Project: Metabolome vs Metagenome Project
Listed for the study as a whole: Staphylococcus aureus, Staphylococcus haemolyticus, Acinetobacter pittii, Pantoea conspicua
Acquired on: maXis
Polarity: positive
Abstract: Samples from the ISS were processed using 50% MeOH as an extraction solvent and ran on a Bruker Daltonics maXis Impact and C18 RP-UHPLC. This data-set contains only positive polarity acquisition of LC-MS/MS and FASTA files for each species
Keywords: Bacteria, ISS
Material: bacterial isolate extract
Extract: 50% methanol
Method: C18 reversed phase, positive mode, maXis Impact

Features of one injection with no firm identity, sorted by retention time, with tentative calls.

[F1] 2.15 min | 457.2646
**dominant (> 33 %)** 245.1136 [C10H17N2O5+] 229.1548 [C11H21N2O3+]
**intermediate (8–33 %)** 246.1167 185.1647 [C10H21N2O+] 183.1494 [C10H19N2O+] 173.0914 [C7H13N2O3+] 138.0538 [C7H8NO2+] 127.0871 [C6H11N2O+] 116.0693
**minor (≤ 8 %)** 400.1466 229.1192 [C10H17N2O4+] 227.1012 [C10H15N2O4+] 213.0866 [C9H13N2O4+] 129.1027 [C6H13N2O+] 126.0573 120.0816 110.0685 86.0955 [C5H12N+]
What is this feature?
Ion C21H37N4O7+, likely [M+H]+ of C21H36N4O7; structure open. Estimated probability 0.77.

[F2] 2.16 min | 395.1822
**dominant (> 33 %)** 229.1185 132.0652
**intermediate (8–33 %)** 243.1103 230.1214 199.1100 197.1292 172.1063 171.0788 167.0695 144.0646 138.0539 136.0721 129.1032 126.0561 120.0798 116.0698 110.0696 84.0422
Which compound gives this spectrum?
By mass alone: 144.0646 C6H10NO3+, 132.0652 C5H10NO3+, 120.0798 C8H10N+, 116.0698 C5H10NO2+.

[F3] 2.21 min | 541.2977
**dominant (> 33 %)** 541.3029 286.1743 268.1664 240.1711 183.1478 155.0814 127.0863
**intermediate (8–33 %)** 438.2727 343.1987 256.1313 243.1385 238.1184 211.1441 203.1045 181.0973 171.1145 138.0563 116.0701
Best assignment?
By mass alone: 116.0701 C5H10NO2+.

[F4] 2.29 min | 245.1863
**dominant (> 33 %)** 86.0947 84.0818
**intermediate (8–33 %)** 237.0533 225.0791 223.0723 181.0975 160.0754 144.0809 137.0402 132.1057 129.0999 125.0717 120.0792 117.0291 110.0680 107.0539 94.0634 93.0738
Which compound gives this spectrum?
Unknown.

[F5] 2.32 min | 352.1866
**dominant (> 33 %)** 194.0809 [C10H12NO3+] 178.0803 137.0231 [C7H5O3+] 121.0278 [C7H5O2+]
**intermediate (8–33 %)** 303.0656 302.1723 [C13H24N3O5+ (C4H2 lost)] 285.1430 [C13H21N2O5+ (C4H5N lost)] 255.0612 241.0845 [C15H13O3+] 228.0845 195.0850 150.0558 138.0276 136.0755 [C8H10NO+] 127.0857 [C6H11N2O+] 122.0311 120.0435 [C7H6NO+] 84.0441 [C4H6NO+]
Which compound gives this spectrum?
Best ion formula, uncertain: C17H26N3O5+. Estimated probability 0.53.

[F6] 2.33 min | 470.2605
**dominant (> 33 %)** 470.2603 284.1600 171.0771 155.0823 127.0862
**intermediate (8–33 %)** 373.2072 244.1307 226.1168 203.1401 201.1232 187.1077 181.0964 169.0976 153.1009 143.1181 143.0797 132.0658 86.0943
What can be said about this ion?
By mass alone: 143.1181 C7H15N2O+, 132.0658 C5H10NO3+.

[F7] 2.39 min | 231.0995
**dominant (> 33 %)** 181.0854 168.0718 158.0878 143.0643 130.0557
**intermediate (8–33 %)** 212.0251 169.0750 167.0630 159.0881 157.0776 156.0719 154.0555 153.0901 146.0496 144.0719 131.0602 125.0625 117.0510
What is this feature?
Unknown.

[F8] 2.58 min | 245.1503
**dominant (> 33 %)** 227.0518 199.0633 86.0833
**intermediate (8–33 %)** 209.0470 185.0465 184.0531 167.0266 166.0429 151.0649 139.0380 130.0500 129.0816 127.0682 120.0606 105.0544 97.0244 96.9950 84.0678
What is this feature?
By mass alone: 130.0500 C5H8NO3+, 105.0544 C4H9O3+.
